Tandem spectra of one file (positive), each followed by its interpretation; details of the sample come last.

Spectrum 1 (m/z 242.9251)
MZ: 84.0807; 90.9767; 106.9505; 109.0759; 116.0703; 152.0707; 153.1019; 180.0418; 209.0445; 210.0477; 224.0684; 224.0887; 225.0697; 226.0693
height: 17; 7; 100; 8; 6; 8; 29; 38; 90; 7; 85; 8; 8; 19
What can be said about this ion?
No formula scored well. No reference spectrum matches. Observed at 0.3 min.

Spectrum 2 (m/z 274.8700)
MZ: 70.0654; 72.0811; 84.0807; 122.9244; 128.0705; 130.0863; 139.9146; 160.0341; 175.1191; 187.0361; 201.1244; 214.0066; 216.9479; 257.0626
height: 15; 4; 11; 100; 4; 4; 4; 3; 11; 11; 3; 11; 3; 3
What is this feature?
By mass alone: 70.0654 C4H8N+. No formula scored well. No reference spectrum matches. Observed at 0.3 min.

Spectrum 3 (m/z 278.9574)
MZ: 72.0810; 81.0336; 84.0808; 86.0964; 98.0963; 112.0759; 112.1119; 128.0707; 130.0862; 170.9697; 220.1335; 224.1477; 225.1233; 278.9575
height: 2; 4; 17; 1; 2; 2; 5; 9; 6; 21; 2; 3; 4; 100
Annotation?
By mass alone: 72.0810 C4H10N+. No formula scored well. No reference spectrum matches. Observed at 0.3 min.

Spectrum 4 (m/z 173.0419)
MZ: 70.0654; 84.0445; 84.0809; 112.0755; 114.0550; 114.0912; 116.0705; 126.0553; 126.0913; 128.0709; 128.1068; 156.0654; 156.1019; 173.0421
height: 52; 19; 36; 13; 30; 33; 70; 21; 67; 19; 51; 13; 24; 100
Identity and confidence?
No formula scored well. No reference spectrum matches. Observed at 0.3 min.

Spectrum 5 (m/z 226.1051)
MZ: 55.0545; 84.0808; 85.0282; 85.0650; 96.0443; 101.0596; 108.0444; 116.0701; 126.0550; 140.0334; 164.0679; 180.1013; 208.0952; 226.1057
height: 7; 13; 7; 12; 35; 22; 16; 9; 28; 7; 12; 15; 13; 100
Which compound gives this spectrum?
Tentative composition C9H17NNaO4+. Another ion of the same compound would help confirm this. Observed at 0.3 min.
Assigned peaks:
55.0545 C4H7+
84.0808 C5H10N+
85.0282 C4H5O2+
85.0650 C5H9O+
96.0443 C5H6NO+
101.0596 C5H9O2+
108.0444 C6H6NO+
116.0701 C5H10NO2+
126.0550 C6H8NO2+
164.0679 C7H11NNaO2+ (loss of C2H6O2)
208.0952 C9H15NNaO3+ (loss of H2O)
226.1057 C9H17NNaO4+ (precursor)

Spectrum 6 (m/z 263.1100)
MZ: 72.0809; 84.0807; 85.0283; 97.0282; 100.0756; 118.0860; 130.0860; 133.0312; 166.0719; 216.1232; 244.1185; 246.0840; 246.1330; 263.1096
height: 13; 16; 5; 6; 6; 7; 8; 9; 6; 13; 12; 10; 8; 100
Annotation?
Precursor loses NH3 to 246.0840. By mass alone: 130.0860 C6H12NO2+, 118.0860 C5H12NO2+, 100.0756 C5H10NO+, 97.0282 C5H5O2+, 85.0283 C4H5O2+, 84.0807 C5H10N+, 72.0809 C4H10N+. Often a marker: 84.0807 (lysine or pipecolate immonium); isomers are possible. No formula scored well. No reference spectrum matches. Observed at 0.3 min.

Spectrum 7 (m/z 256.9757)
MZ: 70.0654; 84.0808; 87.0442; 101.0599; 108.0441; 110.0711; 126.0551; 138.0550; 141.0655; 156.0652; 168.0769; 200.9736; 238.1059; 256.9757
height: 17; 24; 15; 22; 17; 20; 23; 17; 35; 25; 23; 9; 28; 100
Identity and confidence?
No formula scored well. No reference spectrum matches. Observed at 0.3 min.

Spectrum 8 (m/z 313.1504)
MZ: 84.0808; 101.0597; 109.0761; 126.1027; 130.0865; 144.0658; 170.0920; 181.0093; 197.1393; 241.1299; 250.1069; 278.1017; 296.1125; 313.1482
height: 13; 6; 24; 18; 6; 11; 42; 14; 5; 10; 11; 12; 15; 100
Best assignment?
By mass alone: 170.0920 C7H12N3O2+, 144.0658 C6H10NO3+, 130.0865 C6H12NO2+, 126.1027 C6H12N3+, 109.0761 C6H9N2+, 101.0597 C5H9O2+, 84.0808 C5H10N+. Often a marker: 84.0808 (lysine or pipecolate immonium); isomers are possible. Formula candidates: C13H21N4O5+, score 0.28. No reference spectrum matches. Observed at 0.3 min.

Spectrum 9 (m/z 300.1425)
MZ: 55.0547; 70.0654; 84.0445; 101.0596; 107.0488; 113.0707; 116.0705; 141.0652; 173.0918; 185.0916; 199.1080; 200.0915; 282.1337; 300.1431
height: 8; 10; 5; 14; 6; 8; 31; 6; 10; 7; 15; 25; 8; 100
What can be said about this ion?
By mass alone: 141.0652 C6H9N2O2+, 116.0705 C5H10NO2+, 113.0707 C5H9N2O+, 107.0488 C7H7O+, 101.0596 C5H9O2+, 84.0445 C4H6NO+, 70.0654 C4H8N+, 55.0547 C4H7+. Often a marker: 84.0445 (glutamate or glutamine fragment), 70.0654 (proline immonium); isomers are possible. Formula candidates: C13H19N5NaO2+, score 0.14. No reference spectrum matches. Observed at 0.4 min.

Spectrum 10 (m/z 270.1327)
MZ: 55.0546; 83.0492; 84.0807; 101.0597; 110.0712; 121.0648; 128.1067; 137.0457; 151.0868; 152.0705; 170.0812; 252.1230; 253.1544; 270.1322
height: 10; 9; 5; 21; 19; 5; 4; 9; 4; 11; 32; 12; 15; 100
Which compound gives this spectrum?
Precursor loses H2O to 252.1230. By mass alone: 170.0812 C8H12NO3+, 152.0705 C8H10NO2+, 151.0868 C8H11N2O+, 137.0457 C5H5N4O+, 128.1067 C7H14NO+, 121.0648 C8H9O+, 110.0712 C5H8N3+, 101.0597 C5H9O2+, 84.0807 C5H10N+, 83.0492 C5H7O+, 55.0546 C4H7+. Often a marker: 110.0712 (histidine immonium); isomers are possible. No formula scored well. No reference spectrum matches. Observed at 0.4 min.

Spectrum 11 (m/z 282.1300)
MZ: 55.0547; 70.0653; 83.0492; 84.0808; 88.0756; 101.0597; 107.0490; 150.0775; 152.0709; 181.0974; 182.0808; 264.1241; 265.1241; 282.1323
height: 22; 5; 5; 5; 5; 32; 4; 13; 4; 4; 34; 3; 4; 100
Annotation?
Tentative composition C12H21NNaO5+. Likely class: Carboxylic acids and derivatives. Another ion of the same compound would help confirm this. Observed at 0.4 min.
Assigned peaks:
55.0547 C4H7+
70.0653 C4H8N+
83.0492 C5H7O+
84.0808 C5H10N+
88.0756 C4H10NO+
101.0597 C5H9O2+
107.0490 C7H7O+
152.0709 C8H10NO2+
182.0808 C9H12NO3+
282.1323 C12H21NNaO5+ (precursor)

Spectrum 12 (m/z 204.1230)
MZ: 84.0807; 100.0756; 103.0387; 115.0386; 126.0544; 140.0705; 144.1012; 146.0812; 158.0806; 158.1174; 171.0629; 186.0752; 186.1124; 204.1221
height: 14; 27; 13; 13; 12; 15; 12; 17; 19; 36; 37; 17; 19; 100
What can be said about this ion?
Composition C9H18NO4+; not identified further. Observed at 0.4 min.
Assigned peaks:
84.0807 C5H10N+
100.0756 C5H10NO+
103.0387 C4H7O3+
115.0386 C5H7O3+ (loss of C4H11NO)
126.0544 C6H8NO2+ (loss of C3H10O2)
140.0705 C7H10NO2+ (loss of C2H8O2)
144.1012 C7H14NO2+ (loss of C2H4O2)
146.0812 C6H12NO3+ (loss of C3H6O)
158.0806 C7H12NO3+ (loss of C2H6O)
158.1174 C8H16NO2+ (loss of CH2O2)
186.1124 C9H16NO3+ (loss of H2O)
204.1221 C9H18NO4+ (precursor)

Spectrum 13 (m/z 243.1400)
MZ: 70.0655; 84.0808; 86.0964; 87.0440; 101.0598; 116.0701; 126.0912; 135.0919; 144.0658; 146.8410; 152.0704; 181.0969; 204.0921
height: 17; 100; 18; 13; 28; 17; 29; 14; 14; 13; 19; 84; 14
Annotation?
By mass alone: 101.0598 C5H9O2+, 87.0440 C4H7O2+. No formula scored well. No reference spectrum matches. Observed at 0.4 min.

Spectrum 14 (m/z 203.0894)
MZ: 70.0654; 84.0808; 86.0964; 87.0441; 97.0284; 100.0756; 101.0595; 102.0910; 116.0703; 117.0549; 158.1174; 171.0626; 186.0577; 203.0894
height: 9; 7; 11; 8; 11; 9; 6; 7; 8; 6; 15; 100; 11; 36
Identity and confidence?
Precursor loses CH4O to 171.0626. By mass alone: 101.0595 C5H9O2+, 100.0756 C5H10NO+, 97.0284 C5H5O2+, 84.0808 C5H10N+, 70.0654 C4H8N+. No formula scored well. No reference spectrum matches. Observed at 0.5 min.

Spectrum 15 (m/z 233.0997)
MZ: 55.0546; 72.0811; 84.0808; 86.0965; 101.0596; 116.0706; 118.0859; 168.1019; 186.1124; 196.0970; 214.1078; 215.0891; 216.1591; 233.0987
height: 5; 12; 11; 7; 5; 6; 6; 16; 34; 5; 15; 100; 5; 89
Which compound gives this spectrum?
Precursor loses H2O to 215.0891. By mass alone: 116.0706 C5H10NO2+, 86.0965 C5H12N+, 84.0808 C5H10N+, 72.0811 C4H10N+. No formula scored well. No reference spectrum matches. Observed at 0.5 min.

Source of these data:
Source: Homo sapiens
Instrument: Q Exactive
Extract: ethanol-water (9:1)
Material: stool
Time: visit 2
Treatment: baseline (normal sleep)
Method: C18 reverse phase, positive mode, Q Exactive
Dataset: ONR Primary - Stool
